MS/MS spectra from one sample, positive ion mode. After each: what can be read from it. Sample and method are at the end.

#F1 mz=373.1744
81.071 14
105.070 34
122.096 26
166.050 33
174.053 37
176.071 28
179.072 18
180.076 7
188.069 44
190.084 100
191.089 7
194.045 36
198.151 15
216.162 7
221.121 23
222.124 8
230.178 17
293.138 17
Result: Formula candidates: C20H25N2O5+ 0.09. Low-mass fragments fit 122.096 C8H12N+, 105.070 C8H9+, 81.071 C6H9+. Retention time: 3.5 min.

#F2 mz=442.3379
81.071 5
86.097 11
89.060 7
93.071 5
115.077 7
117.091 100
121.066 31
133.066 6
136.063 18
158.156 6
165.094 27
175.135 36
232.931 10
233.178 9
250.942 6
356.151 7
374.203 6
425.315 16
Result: Tentative composition C21H48NO8+. Estimated probability 0.56. Retention time: 3.5 min.

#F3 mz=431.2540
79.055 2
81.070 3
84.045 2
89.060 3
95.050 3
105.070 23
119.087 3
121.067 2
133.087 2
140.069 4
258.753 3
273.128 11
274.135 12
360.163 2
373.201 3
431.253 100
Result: Low-mass fragments fit 105.070 C8H9+, 95.050 C6H7O+, 89.060 C4H9O2+. Retention time: 3.5 min.

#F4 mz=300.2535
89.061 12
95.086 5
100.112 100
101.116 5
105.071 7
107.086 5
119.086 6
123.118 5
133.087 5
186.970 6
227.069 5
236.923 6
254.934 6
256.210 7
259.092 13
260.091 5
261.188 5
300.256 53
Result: C17H34NO3+; most likely C17H33NO3 as [M+H]+. No structure assigned. Estimated probability 0.82. Retention time: 3.6 min.

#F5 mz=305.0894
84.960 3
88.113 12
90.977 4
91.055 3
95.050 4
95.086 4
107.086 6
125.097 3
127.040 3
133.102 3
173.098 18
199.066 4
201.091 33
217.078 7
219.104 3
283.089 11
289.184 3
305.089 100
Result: [M+Na]+ of C16H14N2O3; best candidate, uncertain: bendazac, O=C(O)COc1nn(Cc2ccccc2)c2ccccc12. Retention time: 3.6 min.

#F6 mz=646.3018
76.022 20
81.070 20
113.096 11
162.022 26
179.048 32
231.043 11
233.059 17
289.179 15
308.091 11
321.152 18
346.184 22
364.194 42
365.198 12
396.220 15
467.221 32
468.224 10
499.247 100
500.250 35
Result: Formula candidates: C32H49NNaO9S+ 0.10. Low-mass fragments fit 81.070 C6H9+. Retention time: 3.6 min.

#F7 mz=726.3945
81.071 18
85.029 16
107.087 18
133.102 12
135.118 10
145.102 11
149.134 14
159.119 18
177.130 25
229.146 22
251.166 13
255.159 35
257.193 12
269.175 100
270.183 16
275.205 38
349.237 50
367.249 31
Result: Tentative composition C33H60NO16+. Estimated probability 0.59. Retention time: 3.6 min.

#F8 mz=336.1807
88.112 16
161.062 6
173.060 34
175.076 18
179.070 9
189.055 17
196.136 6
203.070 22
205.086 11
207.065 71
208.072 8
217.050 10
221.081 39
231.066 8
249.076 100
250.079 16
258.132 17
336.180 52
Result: Tentative composition C18H26NO5+. Estimated probability 0.86. Retention time: 3.6 min.

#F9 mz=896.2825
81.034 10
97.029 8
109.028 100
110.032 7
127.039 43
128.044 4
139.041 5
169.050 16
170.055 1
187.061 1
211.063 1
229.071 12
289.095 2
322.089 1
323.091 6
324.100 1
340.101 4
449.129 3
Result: Tentative composition C40H50NO22+. This scan alone may not settle the call. Estimated probability 0.81. Retention time: 3.6 min.

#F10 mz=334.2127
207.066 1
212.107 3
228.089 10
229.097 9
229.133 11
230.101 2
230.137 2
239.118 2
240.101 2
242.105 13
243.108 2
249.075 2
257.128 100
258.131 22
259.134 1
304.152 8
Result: Peaks explained: 257.128 C15H17N2O2+, 229.133 C14H17N2O+. Tentative composition C18H28N3O3+. Estimated probability 0.80. Retention time: 3.6 min.

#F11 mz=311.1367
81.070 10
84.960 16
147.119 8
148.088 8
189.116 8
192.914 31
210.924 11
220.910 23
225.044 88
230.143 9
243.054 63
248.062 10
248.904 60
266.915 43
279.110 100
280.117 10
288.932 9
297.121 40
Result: Precursor loses CH4O to 279.110. Low-mass fragments fit 81.070 C6H9+. Retention time: 3.7 min.

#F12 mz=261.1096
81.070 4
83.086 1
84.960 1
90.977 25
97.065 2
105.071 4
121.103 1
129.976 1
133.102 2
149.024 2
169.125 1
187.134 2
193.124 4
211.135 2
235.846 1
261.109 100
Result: Low-mass fragments fit 105.071 C8H9+, 97.065 C6H9O+, 81.070 C6H9+. Retention time: 3.7 min.

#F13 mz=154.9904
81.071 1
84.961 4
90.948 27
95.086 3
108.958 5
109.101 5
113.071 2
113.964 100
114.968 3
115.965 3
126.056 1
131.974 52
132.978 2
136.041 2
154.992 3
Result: Reads as inorganic or metal-containing ion. Estimated probability 0.80. Retention time: 3.7 min.

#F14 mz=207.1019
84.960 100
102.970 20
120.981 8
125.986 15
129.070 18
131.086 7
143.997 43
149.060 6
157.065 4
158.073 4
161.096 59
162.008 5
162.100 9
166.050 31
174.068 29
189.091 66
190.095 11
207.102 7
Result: Assigned ions: 189.091 C12H13O2+, 161.096 C11H13O+, 131.086 C10H11+, 129.070 C10H9+. Tentative composition C12H15O3+. Much of the strong signal is not assigned to this ion. Retention time: 3.7 min.

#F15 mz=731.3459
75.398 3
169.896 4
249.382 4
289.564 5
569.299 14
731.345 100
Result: Tentative composition C33H56NaO16+. This ion alone may not settle the call. Retention time: 3.7 min.

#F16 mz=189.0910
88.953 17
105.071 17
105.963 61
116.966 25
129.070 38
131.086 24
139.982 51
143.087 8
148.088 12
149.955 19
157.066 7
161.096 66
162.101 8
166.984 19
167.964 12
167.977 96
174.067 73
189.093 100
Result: Precursor loses CO to 161.096, C2H4O2 to 129.070. Low-mass fragments fit 131.086 C10H11+, 129.070 C10H9+, 105.071 C8H9+. Retention time: 3.7 min.

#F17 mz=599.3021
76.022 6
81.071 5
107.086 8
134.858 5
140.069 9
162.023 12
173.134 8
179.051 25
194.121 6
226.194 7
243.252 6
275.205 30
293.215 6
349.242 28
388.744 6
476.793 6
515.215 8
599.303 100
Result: Low-mass fragments fit 173.134 C13H17+, 107.086 C8H11+, 81.071 C6H9+. Retention time: 3.7 min.

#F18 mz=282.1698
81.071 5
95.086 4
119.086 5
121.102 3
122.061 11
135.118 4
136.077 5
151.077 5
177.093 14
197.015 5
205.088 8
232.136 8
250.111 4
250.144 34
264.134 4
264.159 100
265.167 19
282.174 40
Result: C15H24NO4+; most likely C15H23NO4 as [M+H]+. No structure assigned. Estimated probability 0.84. Retention time: 3.7 min.

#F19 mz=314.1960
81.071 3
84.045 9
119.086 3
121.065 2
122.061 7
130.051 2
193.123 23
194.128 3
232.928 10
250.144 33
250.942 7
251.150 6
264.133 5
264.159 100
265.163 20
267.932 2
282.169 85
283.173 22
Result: Tentative composition C16H28NO5+. Estimated probability 0.51. Retention time: 3.7 min.

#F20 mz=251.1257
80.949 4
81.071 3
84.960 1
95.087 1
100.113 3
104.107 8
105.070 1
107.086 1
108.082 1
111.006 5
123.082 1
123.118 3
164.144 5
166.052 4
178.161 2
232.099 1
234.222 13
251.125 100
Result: Composition C12H20NaO4+; not identified further. This ion alone may not settle the call. Retention time: 3.7 min.

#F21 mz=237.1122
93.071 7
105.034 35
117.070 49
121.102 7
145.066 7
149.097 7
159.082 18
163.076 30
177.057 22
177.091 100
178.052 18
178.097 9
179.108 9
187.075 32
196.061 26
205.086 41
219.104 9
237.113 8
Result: Assigned ions: 205.086 C12H13O3+, 177.091 C11H13O2+, 117.070 C9H9+. C13H17O4+; most likely C13H16O4 as [M+H]+. No structure assigned. Estimated probability 0.72. Retention time: 3.7 min.

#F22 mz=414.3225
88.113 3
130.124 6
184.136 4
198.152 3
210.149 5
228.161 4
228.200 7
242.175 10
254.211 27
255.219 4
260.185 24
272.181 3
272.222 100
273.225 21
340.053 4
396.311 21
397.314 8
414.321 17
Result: Tentative composition C23H44NO5+. This scan alone may not settle the call. Estimated probability 0.67. Retention time: 3.7 min.

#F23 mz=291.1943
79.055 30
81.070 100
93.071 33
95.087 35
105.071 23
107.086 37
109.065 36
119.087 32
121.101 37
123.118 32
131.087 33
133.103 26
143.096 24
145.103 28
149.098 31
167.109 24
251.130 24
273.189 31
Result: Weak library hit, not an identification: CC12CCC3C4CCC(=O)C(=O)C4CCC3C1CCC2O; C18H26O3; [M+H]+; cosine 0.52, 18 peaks. Formula candidates: C18H27O3+ 0.25. Low-mass fragments fit 121.101 C9H13+, 107.086 C8H11+, 81.070 C6H9+. Retention time: 3.7 min.

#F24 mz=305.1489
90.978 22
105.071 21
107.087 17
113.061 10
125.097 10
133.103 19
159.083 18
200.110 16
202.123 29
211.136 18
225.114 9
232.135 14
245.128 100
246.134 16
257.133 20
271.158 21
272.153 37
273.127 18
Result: Formula candidates: C16H21N2O4+ 0.16. Precursor loses C2H4O2 to 245.128. Low-mass fragments fit 125.097 C8H13O+, 113.061 C6H9O2+. Retention time: 3.7 min.

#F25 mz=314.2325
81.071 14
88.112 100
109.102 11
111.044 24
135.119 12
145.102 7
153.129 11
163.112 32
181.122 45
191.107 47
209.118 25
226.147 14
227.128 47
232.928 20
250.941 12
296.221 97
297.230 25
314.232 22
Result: Tentative composition C17H32NO4+. Estimated probability 0.81. Retention time: 3.8 min.

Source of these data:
Sample origin: Zea mays with Bacillus subtilis
MS platform: Q-Exactive
Preparation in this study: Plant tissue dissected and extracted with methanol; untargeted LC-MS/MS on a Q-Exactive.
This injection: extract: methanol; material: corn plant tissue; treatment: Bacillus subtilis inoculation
Study: Corn-Bacillus Interaction V
